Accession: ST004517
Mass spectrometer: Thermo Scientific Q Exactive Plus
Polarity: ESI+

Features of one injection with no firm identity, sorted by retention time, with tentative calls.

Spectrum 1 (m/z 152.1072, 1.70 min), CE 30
>50%: 121.065 [C8H9O+ (loss of CH5N)]. 20-50%: 110.035. 5-20%: 93.070 [C7H9+ (loss of C2H5NO)],128.046,128.987,135.030. <5%: 69.070,90.063,97.065,109.051,152.107 [precursor].
Interpretation: Tentative composition C9H14NO+. The call may need more than this one scan. Estimated probability 0.65. The spectrum may be mixed.

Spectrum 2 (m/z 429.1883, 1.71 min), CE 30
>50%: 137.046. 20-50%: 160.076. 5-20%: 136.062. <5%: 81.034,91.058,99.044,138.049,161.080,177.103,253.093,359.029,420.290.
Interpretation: By mass alone: 137.046 C5H5N4O+, 136.062 C5H6N5+. Formula candidates: C20H25N6O5+, score 0.23; C21H26FN6OS+, score 0.16. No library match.

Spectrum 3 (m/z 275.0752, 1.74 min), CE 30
>50%: 159.028 [C5H4N4NaO+]. 5-20%: 275.075 [precursor]. <5%: 70.065,74.061,138.055,193.002,214.952,219.965.
Interpretation: Tentatively Deoxyinosine, O=c1[nH]cnc2c1ncn2C1CC(O)C(CO)O1 (C10H12N4O4, [M+Na]+). Estimated probability 0.58.
Possible structures for C10H12N4O4 [M+Na]+ (probability): Deoxyinosine, O=c1[nH]cnc2c1ncn2C1CC(O)C(CO)O1 (0.58) | something else (0.42)

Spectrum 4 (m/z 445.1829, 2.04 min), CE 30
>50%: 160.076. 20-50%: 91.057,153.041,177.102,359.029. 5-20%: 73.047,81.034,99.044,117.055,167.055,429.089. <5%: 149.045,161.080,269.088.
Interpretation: By mass alone: 117.055 C5H9O3+, 99.044 C5H7O2+, 81.034 C5H5O+. Formula: undetermined. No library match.

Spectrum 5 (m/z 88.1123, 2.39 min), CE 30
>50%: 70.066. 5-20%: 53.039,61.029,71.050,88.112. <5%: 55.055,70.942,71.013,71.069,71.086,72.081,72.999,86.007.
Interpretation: The ion is C5H14N+. The spectrum may be mixed.

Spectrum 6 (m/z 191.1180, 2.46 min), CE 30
>50%: 160.076 [C10H10NO+ (loss of CH5N)]. 5-20%: 87.044,139.982,148.076 [C9H10NO+ (loss of C2H5N)],167.978. <5%: 70.017,103.040,116.054,116.966,146.097,157.166,161.080,191.119 [precursor].
Interpretation: Tentative composition C11H15N2O+. This ion alone may not settle the call. Estimated probability 0.73.

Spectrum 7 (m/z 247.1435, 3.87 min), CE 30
>50%: 86.097 [C5H12N+],88.040 [C3H6NO2+],104.053,116.071 [C5H10NO2+],132.102 [C6H14NO2+]. 20-50%: 56.050 [C3H6N+],141.102 [C7H13N2O+],166.087 [C9H12NO2+ (loss of C5H7N)],201.124,212.092. 5-20%: 60.081 [C3H10N+],70.066 [C4H8N+],187.108,188.071 [C11H10NO2+ (loss of C3H9N)].
Interpretation: Tentative composition C14H19N2O2+. Estimated probability 0.69. The spectrum may be mixed.

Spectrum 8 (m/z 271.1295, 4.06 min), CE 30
>50%: 221.092 [C11H13N2O3+ (loss of CH6O2)],271.129 [precursor]. 20-50%: 87.044 [C4H7O2+],175.087 [C10H11N2O+ (loss of C2H8O4)],241.118 [C11H17N2O4+ (loss of CH2O)]. 5-20%: 57.071 [C4H9+],90.055 [C3H8NO2+],127.039 [C6H7O3+],161.071 [C9H9N2O+],195.112,220.085,221.072,222.096,226.095.
Interpretation: Ion C12H19N2O5+, likely [M+H]+ of C12H18N2O5; structure open. Estimated probability 0.70.
Possible structures for C12H18N2O5 [M+H]+ (probability): COC1=C(NCCO)C=C(CO)CC1=NCC(=O)O (in silico) (0.05) | COC1=C(N2CC2)CC(O)(CO)CC1=NCC(=O)O (in silico) (0.05) | CC=C(N=C1CC(O)(CO)CC(N)=C1OC)C(=O)O (0.04) | something else (0.86)
